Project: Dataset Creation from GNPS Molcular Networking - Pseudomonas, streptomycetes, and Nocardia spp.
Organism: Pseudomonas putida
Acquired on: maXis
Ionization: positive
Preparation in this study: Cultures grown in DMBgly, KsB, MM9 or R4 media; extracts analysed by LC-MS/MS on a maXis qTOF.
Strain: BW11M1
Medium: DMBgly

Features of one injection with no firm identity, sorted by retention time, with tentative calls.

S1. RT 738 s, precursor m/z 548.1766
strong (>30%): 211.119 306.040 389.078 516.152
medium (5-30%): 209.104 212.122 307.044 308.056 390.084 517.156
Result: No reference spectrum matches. No formula scored well. Precursor loses CH4O to 516.152.

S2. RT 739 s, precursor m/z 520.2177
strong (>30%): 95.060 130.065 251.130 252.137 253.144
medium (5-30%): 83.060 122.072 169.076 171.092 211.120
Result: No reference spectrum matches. Tentative formulas, best first: C27H30N5O6+ (100% of fragment height). By mass alone: 171.092 C11H11N2+, 130.065 C9H8N+, 122.072 C6H8N3+, 95.060 C5H7N2+, 83.060 C4H7N2+. Often a marker: 130.065 (indole methylene); isomers are possible.

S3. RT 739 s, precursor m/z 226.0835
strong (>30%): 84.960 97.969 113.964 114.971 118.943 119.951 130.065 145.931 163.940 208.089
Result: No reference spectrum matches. No formula scored well. By mass alone: 130.065 C9H8N+. Often a marker: 130.065 (indole methylene); isomers are possible.

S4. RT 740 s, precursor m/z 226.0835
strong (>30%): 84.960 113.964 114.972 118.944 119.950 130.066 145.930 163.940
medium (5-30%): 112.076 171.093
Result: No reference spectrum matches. No formula scored well. By mass alone: 130.066 C9H8N+, 112.076 C6H10NO+. Often a marker: 130.066 (indole methylene); isomers are possible.

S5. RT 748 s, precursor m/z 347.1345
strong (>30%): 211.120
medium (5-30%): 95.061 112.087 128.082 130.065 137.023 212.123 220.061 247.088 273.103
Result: Fragment formulas: 220.061 C11H10NO4+, 211.120 C9H15N4O2+, 128.082 C5H10N3O+. Likely formula C16H18N4O5 ([M+H]+, ion C16H19N4O5+). Class: Carboxylic acids and derivatives.
Possible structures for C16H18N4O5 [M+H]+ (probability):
  CC1OC(c2cccc(O)c2O)=NC1C(=O)N(O)CCc1c[nH]cn1 10%
  OPV, CC1ON(CCc2cnc[nH]2)C(=O)C1NC(=O)c1cccc(O)c1O 10%
  not listed 80%

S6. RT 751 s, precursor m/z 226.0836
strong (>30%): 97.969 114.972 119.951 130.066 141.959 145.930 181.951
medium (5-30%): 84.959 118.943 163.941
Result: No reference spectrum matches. No formula scored well.

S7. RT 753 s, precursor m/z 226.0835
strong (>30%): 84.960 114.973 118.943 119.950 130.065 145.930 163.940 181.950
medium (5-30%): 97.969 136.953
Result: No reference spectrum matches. No formula scored well. By mass alone: 130.065 C9H8N+. Often a marker: 130.065 (indole methylene); isomers are possible.

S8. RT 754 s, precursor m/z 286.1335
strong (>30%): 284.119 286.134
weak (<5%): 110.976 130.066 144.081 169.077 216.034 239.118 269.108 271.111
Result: Likely formula C19H15N3 ([M+H]+, ion C19H16N3+).

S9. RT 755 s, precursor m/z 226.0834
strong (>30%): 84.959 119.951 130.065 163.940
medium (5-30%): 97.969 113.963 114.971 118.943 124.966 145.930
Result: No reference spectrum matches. No formula scored well. By mass alone: 130.065 C9H8N+. Often a marker: 130.065 (indole methylene); isomers are possible.

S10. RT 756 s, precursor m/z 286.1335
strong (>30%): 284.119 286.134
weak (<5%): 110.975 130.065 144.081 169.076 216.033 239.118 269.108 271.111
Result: Main product ions: 269.108 C19H13N2+, 169.076 C11H9N2+, 144.081 C10H10N+, 130.065 C9H8N+. Composition C19H16N3+; not identified further.

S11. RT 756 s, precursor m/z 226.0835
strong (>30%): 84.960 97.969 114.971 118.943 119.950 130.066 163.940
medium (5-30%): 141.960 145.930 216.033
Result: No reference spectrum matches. No formula scored well. By mass alone: 130.066 C9H8N+. Often a marker: 130.066 (indole methylene); isomers are possible.

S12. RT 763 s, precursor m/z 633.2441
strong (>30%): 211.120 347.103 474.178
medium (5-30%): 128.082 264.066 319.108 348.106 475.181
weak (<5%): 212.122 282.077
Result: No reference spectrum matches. Tentative formulas, best first: C26H41N4O12S+ (100% of fragment height). By mass alone: 128.082 C5H10N3O+.

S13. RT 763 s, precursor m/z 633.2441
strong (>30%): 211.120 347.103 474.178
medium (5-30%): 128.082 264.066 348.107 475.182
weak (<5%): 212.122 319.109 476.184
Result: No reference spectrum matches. Tentative formulas, best first: C26H41N4O12S+ (100% of fragment height). By mass alone: 128.082 C5H10N3O+.

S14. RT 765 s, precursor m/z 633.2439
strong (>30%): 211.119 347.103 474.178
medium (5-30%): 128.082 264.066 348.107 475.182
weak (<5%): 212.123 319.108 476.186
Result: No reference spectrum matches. Tentative formulas, best first: C26H41N4O12S+ (100% of fragment height). By mass alone: 128.082 C5H10N3O+.

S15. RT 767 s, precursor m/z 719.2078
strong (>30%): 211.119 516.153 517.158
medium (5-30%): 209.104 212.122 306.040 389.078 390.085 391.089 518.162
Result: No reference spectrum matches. Tentative formulas, best first: C24H39N4O21+ (96% of fragment height).

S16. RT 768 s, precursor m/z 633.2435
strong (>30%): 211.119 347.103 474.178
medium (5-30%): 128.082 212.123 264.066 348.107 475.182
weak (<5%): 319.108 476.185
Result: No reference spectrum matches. Tentative formulas, best first: C26H41N4O12S+ (100% of fragment height). By mass alone: 128.082 C5H10N3O+.

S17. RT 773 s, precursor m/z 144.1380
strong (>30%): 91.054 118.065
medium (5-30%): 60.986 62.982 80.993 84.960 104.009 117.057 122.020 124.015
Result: Ion formula probably C8H18NO+. Much of the strong signal is not assigned to this ion.

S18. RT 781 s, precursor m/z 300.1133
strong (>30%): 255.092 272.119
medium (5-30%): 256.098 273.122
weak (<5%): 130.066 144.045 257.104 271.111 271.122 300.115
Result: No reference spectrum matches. Tentative formulas, best first: C19H14N3O+ (68% of fragment height). Precursor loses CO to 272.119, CH3NO to 255.092.

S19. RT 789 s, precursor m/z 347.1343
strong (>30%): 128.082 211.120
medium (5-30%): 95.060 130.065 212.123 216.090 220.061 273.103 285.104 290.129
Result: [M+H]+ of C16H18N4O5; a weak lead is CC1OC(c2cccc(O)c2O)=NC1C(=O)N(O)CCc1c[nH]cn1 or something close to it.
Possible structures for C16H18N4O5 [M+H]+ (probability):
  CC1OC(c2cccc(O)c2O)=NC1C(=O)N(O)CCc1c[nH]cn1 10%
  OPV, CC1ON(CCc2cnc[nH]2)C(=O)C1NC(=O)c1cccc(O)c1O 10%
  not listed 80%

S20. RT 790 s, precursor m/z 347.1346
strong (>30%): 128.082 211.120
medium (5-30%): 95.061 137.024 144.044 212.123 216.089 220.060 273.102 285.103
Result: [M+H]+ of C16H18N4O5; a weak lead is CC1OC(c2cccc(O)c2O)=NC1C(=O)N(O)CCc1c[nH]cn1 or something close to it. Class: Carboxylic acids and derivatives.
Possible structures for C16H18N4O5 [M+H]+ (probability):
  CC1OC(c2cccc(O)c2O)=NC1C(=O)N(O)CCc1c[nH]cn1 10%
  OPV, CC1ON(CCc2cnc[nH]2)C(=O)C1NC(=O)c1cccc(O)c1O 10%
  not listed 80%

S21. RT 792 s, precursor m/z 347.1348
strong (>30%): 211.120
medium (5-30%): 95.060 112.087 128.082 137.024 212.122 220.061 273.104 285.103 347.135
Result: Likely formula C16H18N4O5 ([M+H]+, ion C16H19N4O5+).
Possible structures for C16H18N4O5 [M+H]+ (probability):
  CC1OC(c2cccc(O)c2O)=NC1C(=O)N(O)CCc1c[nH]cn1 30%
  OPV, CC1ON(CCc2cnc[nH]2)C(=O)C1NC(=O)c1cccc(O)c1O 23%
  not listed 47%

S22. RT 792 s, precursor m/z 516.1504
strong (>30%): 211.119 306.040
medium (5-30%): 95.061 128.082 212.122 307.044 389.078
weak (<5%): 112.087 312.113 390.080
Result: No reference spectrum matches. Tentative formulas, best first: C21H27N5NaO7S+ (97% of fragment height). By mass alone: 128.082 C5H10N3O+, 95.061 C5H7N2+.

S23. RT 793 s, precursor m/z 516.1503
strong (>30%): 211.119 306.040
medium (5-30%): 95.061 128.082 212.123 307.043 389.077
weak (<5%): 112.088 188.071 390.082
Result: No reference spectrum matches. No formula scored well. By mass alone: 128.082 C5H10N3O+, 95.061 C5H7N2+.

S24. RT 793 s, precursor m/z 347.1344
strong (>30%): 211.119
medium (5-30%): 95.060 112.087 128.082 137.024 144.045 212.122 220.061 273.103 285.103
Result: Fragments: 220.061 C11H10NO4+, 211.119 C9H15N4O2+, 137.024 C7H5O3+, 128.082 C5H10N3O+, 112.087 C5H10N3+, 95.060 C5H7N2+. Likely formula C16H18N4O5 ([M+H]+, ion C16H19N4O5+). Class: Carboxylic acids and derivatives.
Possible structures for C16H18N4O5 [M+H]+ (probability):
  CC1OC(c2cccc(O)c2O)=NC1C(=O)N(O)CCc1c[nH]cn1 30%
  OPV, CC1ON(CCc2cnc[nH]2)C(=O)C1NC(=O)c1cccc(O)c1O 23%
  not listed 47%

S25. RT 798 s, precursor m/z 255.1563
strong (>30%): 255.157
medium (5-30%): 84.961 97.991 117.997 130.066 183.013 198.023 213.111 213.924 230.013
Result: Ion formula probably C12H24NaO4+. A better scan would help confirm this.

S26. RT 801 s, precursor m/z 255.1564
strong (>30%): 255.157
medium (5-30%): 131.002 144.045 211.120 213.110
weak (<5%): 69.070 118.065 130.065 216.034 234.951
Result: Ion formula probably C12H24NaO4+. A better scan would help confirm this.

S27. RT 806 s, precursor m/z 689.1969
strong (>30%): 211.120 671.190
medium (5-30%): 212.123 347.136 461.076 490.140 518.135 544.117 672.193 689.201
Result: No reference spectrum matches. No formula scored well. Precursor loses H2O to 671.190.

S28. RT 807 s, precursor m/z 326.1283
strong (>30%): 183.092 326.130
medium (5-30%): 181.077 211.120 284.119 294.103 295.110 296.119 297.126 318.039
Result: Likely formula C21H15N3O ([M+H]+, ion C21H16N3O+).

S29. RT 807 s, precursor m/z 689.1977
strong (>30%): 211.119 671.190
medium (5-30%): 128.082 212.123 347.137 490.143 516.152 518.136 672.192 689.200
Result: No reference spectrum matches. No formula scored well. Precursor loses H2O to 671.190. By mass alone: 128.082 C5H10N3O+.

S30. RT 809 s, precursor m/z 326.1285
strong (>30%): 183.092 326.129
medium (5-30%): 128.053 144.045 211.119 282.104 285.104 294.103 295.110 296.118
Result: Peaks explained: 296.118 C20H14N3+, 183.092 C12H11N2+, 144.045 C9H6NO+. Likely formula C21H15N3O ([M+H]+, ion C21H16N3O+).
